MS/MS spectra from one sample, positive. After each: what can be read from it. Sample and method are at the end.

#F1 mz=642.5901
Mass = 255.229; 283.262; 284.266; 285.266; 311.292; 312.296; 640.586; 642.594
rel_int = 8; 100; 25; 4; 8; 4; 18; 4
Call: Best ion formula, uncertain: C39H78NO5+. Eluted at 12.0 min.

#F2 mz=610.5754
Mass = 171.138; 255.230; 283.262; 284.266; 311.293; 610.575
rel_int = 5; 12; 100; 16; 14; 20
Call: Best ion formula, uncertain: C38H76NO4+. Estimated probability 0.82. Eluted at 12.0 min.
Peak assignments: 171.138: C10H19O2+ | 255.230: C16H31O2+ | 283.262: C18H35O2+ | 311.293: C20H39O2+ | 610.575: precursor
Structure candidates for C38H76NO4 [M]+, most likely first: bis(2-hexadecanoyloxyethyl)-dimethylazanium, CCCCCCCCCCCCCCCC(=O)OCC[N+](C)(C)CCOC(=O)CCCCCCCCCCCCCCC (0.36) | none of these (0.64)

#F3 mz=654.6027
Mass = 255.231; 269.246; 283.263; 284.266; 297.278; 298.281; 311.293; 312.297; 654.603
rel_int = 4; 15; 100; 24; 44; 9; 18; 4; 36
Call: Best ion formula, uncertain: C40H80NO5+. Eluted at 12.0 min.
Peak assignments: 255.231: C16H31O2+ | 269.246: C17H33O2+ | 283.263: C18H35O2+ | 297.278: C19H37O2+ | 311.293: C20H39O2+ | 654.603: precursor

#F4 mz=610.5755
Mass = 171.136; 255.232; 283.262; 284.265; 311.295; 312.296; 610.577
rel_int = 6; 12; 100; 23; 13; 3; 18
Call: Best ion formula, uncertain: C38H76NO4+. Estimated probability 0.82. Eluted at 12.0 min.
Peak assignments: 255.232: C16H31O2+ | 283.262: C18H35O2+ | 311.295: C20H39O2+ | 610.577: precursor
Structure candidates for C38H76NO4 [M]+, most likely first: bis(2-hexadecanoyloxyethyl)-dimethylazanium, CCCCCCCCCCCCCCCC(=O)OCC[N+](C)(C)CCOC(=O)CCCCCCCCCCCCCCC (0.36) | none of these (0.64)

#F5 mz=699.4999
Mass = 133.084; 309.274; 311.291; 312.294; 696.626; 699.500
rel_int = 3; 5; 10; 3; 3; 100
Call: Formula candidates: C37H73NaO8P+ 0.18. Eluted at 12.0 min.

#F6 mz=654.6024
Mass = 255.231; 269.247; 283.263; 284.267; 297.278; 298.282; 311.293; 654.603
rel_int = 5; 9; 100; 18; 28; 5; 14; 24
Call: Best ion formula, uncertain: C40H80NO5+. Eluted at 12.1 min.
Peak assignments: 255.231: C16H31O2+ | 269.247: C17H33O2+ | 283.263: C18H35O2+ | 297.278: C19H37O2+ | 311.293: C20H39O2+ | 654.603: precursor

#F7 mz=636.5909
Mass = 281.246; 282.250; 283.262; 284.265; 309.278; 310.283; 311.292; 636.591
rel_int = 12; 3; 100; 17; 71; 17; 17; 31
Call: Likely formula C40H78NO4 ([M]+, ion C40H78NO4+). Class: Fatty Acyls. Estimated probability 0.87. Eluted at 12.1 min.
Peak assignments: 281.246: C18H33O2+ | 283.262: C18H35O2+ | 309.278: C20H37O2+ | 311.292: C20H39O2+ | 636.591: precursor
Structure candidates for C40H78NO4 [M]+, most likely first: CCCCCCCCC=CCCCCCCCC(=O)OCC[N+](C)(C)CCOC(=O)CCCCCCCCCCCCCCC (in silico) (0.21) | none of these (0.79)

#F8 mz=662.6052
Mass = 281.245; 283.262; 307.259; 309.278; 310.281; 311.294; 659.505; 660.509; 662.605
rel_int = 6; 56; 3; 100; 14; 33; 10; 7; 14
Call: [M]+ of C42H80NO4; a weak lead is dimethyl-bis[2-[(Z)-octadec-9-enoyl]oxyethyl]azanium, CCCCCCCCC=CCCCCCCCC(=O)OCC[N+](C)(C)CCOC(=O)CCCCCCCC=CCCCCCCCC or something close to it. A better scan would help confirm this. Estimated probability 0.59. Eluted at 12.1 min.
Peak assignments: 281.245: C18H33O2+ | 283.262: C18H35O2+ | 309.278: C20H37O2+ | 311.294: C20H39O2+ | 662.605: precursor
Structure candidates for C42H80NO4 [M]+, most likely first: dimethyl-bis[2-[(Z)-octadec-9-enoyl]oxyethyl]azanium, CCCCCCCCC=CCCCCCCCC(=O)OCC[N+](C)(C)CCOC(=O)CCCCCCCC=CCCCCCCCC (0.59) | none of these (0.41)

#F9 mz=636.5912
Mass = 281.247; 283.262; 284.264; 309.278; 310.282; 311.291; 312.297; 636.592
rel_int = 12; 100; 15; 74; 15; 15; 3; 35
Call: Likely formula C40H78NO4 ([M]+, ion C40H78NO4+). Class: Fatty Acyls. Estimated probability 0.87. Eluted at 12.1 min.
Peak assignments: 281.247: C18H33O2+ | 283.262: C18H35O2+ | 309.278: C20H37O2+ | 311.291: C20H39O2+ | 636.592: precursor
Structure candidates for C40H78NO4 [M]+, most likely first: CCCCCCCCC=CCCCCCCCC(=O)OCC[N+](C)(C)CCOC(=O)CCCCCCCCCCCCCCC (in silico) (0.21) | none of these (0.79)

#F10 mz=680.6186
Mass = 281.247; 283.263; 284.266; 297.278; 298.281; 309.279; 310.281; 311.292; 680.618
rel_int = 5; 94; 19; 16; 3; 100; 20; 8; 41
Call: Best ion formula, uncertain: C42H82NO5+. Another ion of the same compound would help confirm this. Estimated probability 0.76. Eluted at 12.2 min.
Peak assignments: 281.247: C18H33O2+ | 283.263: C18H35O2+ | 297.278: C19H37O2+ | 309.279: C20H37O2+ | 311.292: C20H39O2+ | 680.618: precursor

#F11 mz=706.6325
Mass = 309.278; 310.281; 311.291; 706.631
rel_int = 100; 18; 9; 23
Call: Likely formula C44H84NO5 ([M]+, ion C44H84NO5+). Estimated probability 0.76. Eluted at 12.2 min.
Peak assignments: 309.278: C20H37O2+ | 311.291: C20H39O2+ | 706.631: precursor
Structure candidates for C44H84NO5 [M]+, most likely first: CCCCCCCCC=CCCCCCCCC(=O)OCC[N+](C)(CCOC(=O)CCCCCCCC=CCCCCCCCC)CC(C)O (0.09) | CCCCCCCCC=CCCCCCCCC(=O)OCC[N+](C)(CCOC)CCOC(=O)CCCCCCCC=CCCCCCCCC (in silico) (0.04) | CCCCCCCCC=CCCCCCCCC(=O)OCC[N+](C)(CCCO)CCOC(=O)CCCCCCCC=CCCCCCCCC (in silico) (0.04) | none of these (0.83)

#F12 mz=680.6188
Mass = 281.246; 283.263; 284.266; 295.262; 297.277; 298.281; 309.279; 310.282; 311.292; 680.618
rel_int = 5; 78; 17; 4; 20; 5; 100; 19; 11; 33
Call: Best ion formula, uncertain: C42H82NO5+. Another ion of the same compound would help confirm this. Estimated probability 0.74. Eluted at 12.2 min.
Peak assignments: 281.246: C18H33O2+ | 283.263: C18H35O2+ | 295.262: C19H35O2+ | 297.277: C19H37O2+ | 309.279: C20H37O2+ | 311.292: C20H39O2+ | 680.618: precursor

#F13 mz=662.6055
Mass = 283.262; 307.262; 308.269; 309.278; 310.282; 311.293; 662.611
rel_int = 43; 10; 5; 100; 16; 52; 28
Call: [M]+ of C42H80NO4; a weak lead is dimethyl-bis[2-[(Z)-octadec-9-enoyl]oxyethyl]azanium, CCCCCCCCC=CCCCCCCCC(=O)OCC[N+](C)(C)CCOC(=O)CCCCCCCC=CCCCCCCCC or something close to it. Estimated probability 0.68. Eluted at 12.2 min.
Peak assignments: 283.262: C18H35O2+ | 307.262: C20H35O2+ | 309.278: C20H37O2+ | 311.293: C20H39O2+ | 662.611: precursor
Structure candidates for C42H80NO4 [M]+, most likely first: dimethyl-bis[2-[(Z)-octadec-9-enoyl]oxyethyl]azanium, CCCCCCCCC=CCCCCCCCC(=O)OCC[N+](C)(C)CCOC(=O)CCCCCCCC=CCCCCCCCC (0.68) | none of these (0.32)

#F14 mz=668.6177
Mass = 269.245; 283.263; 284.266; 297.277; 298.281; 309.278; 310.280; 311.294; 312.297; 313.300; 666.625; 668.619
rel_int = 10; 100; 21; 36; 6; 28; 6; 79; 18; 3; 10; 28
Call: Best ion formula, uncertain: C41H82NO5+. Eluted at 12.3 min.
Peak assignments: 269.245: C17H33O2+ | 283.263: C18H35O2+ | 297.277: C19H37O2+ | 309.278: C20H37O2+ | 311.294: C20H39O2+ | 668.619: precursor

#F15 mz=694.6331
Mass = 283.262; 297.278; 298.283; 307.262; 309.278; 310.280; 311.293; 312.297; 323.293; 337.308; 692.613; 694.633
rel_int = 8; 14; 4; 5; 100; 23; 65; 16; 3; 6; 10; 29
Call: Best ion formula, uncertain: C43H84NO5+. Estimated probability 0.59. Eluted at 12.3 min.
Peak assignments: 283.262: C18H35O2+ | 297.278: C19H37O2+ | 307.262: C20H35O2+ | 309.278: C20H37O2+ | 311.293: C20H39O2+ | 337.308: C22H41O2+ | 694.633: precursor
Structure candidates for C43H84NO5 [M]+, most likely first: CCCCCCCCC=CCCCCCCCC(=O)OCC[N+](C)(CCO)CCOC(=O)CCCCCCCCCCCCCCCCC (0.48) | none of these (0.52)

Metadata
Organism listed for the study: Homo sapiens
MS platform: maXis
Preparation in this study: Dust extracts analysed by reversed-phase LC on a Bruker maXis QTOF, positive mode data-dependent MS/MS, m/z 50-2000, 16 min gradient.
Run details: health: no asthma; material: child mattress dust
Dataset: Mattress Dust
Keywords: asthma
Accession: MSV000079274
